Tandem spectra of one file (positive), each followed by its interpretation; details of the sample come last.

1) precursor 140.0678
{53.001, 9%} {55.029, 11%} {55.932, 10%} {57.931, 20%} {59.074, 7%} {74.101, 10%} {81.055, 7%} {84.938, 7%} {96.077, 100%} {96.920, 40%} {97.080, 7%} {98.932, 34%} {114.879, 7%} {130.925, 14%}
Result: Best ion formula, uncertain: C5H11NNaO2+. This scan alone may not settle the call. Some main peaks are unassigned, so the spectrum may be mixed. tR 241 s.

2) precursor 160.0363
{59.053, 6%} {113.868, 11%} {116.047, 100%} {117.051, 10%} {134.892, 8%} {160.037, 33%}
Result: C7H7NNaO2+; most likely C7H7NO2 as [M+Na]+. No structure assigned. This scan alone may not settle the call. Estimated probability 0.91. tR 242 s.
Peak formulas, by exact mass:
m/z 160.037 C7H7NNaO2+ (precursor)
m/z 116.047 C6H7NNa+
Ranked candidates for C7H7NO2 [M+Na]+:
2-Pyridylacetic acid, O=C(O)Cc1ccccn1: 0.17
6-methylpyridine-2-carboxylic acid, Cc1cccc(C(=O)O)n1: 0.03
not listed: 0.80

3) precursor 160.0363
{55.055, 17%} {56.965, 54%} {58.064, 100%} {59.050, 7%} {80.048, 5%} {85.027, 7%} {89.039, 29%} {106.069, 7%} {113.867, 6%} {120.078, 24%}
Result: Best ion formula, uncertain: C7H7NNaO2+. This scan alone may not settle the call. Some main peaks are unassigned, so the spectrum may be mixed. tR 242 s.

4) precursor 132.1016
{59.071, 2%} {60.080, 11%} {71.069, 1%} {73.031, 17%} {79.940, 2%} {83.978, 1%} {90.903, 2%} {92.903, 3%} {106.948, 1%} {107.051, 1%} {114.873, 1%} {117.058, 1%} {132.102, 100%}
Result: Ion formula C6H14NO2+; adduct and structure open. This scan alone may not settle the call. tR 243 s.

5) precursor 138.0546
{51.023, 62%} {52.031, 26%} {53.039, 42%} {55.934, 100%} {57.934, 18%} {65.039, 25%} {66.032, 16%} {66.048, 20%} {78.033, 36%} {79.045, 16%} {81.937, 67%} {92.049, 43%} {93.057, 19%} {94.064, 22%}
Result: Ion formula C7H8NO2+; adduct and structure open. Likely class: Pyridines and derivatives. Estimated probability 1.00. tR 243 s.
Peak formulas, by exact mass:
m/z 94.064 C6H8N+
m/z 92.049 C6H6N+
m/z 78.033 C5H4N+
m/z 66.032 C4H4N+
m/z 65.039 C5H5+
m/z 53.039 C4H5+
m/z 51.023 C4H3+

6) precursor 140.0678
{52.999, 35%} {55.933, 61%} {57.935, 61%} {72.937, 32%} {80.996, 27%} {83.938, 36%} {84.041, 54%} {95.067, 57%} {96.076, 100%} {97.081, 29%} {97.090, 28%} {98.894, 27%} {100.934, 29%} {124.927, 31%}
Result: Best ion formula, uncertain: C5H11NNaO2+. This scan alone may not settle the call. Some main peaks are unassigned, so the spectrum may be mixed. tR 243 s.

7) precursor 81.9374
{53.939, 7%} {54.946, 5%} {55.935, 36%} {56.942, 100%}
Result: Reads as inorganic or metal-containing ion. Estimated probability 0.80. tR 244 s.

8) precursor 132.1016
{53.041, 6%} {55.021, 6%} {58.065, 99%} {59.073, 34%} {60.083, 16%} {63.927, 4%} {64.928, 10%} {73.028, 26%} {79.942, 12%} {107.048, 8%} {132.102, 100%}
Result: C6H14NO2+; most likely C6H13NO2 as [M+H]+. No structure assigned. This scan alone may not settle the call. Estimated probability 0.85. tR 245 s.
Peak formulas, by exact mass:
m/z 132.102 C6H14NO2+ (precursor)
m/z 73.028 C3H5O2+
m/z 58.065 C3H8N+

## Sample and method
Source: Antarctic bacteria
Instrument: Agilent QTOF
Run details: treatment: sodium nitroprusside (SNP); medium: ISP4
Study: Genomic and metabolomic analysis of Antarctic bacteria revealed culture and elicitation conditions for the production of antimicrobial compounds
